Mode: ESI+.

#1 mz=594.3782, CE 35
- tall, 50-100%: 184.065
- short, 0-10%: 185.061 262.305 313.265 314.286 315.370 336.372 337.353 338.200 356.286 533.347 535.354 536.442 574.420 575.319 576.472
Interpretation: Tentative composition C29H57NO9P+. A better scan would help confirm this. Confidence 0.73. Retention time: 45.4 min.
Peak formulas, by exact mass: m/z 185.061 C12H9O2+

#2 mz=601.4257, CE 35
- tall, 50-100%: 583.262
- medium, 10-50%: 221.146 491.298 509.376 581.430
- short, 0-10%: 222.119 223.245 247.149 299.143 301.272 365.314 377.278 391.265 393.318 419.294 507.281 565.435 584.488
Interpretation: Tentative composition C40H57O4+. Some main peaks are unassigned, so the spectrum may be mixed. Retention time: 50.9 min.

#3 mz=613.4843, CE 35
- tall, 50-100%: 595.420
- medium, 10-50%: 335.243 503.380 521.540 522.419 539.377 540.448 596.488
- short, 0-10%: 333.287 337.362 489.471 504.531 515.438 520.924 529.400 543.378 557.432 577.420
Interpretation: Tentative composition C39H65O5+. A better scan would help confirm this. Some main peaks are unassigned, so the spectrum may be mixed. Retention time: 45.1 min.

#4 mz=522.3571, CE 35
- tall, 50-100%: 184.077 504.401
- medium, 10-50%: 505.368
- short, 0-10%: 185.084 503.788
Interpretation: Composition C26H53NO7P+; not identified further. Likely class: Glycerophospholipids. A better scan would help confirm this. Confidence 0.98. Retention time: 42.8 min.
Peak formulas, by exact mass: m/z 184.077 C12H10NO+

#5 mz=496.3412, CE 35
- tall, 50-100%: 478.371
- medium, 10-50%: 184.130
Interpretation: Tentative composition C24H51NO7P+. A better scan would help confirm this. Some main peaks are unassigned, so the spectrum may be mixed. Retention time: 42.5 min.

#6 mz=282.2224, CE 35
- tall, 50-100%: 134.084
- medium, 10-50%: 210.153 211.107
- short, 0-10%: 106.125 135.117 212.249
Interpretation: Composition C20H28N+; not identified further. A better scan would help confirm this. Some main peaks are unassigned, so the spectrum may be mixed. Retention time: 54.5 min.

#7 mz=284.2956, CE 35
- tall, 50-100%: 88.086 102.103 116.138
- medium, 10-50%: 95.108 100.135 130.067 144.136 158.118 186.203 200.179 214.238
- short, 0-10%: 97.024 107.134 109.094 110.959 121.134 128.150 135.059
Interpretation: Tentative composition C18H38NO+. Some main peaks are unassigned, so the spectrum may be mixed. Retention time: 49.0 min.

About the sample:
Listed for the study as a whole: Physcomitrium patens, blank sample
MS platform: LTQ-Orbitrap XL (Thermo Fisher Scientific)
This injection: tissue: gametophore; treatment: 18O treatment; strain: Gransden; organism: Physcomitrium patens
Project: Physcomitrella patens metabolite analysis using stable isotopes
Accession: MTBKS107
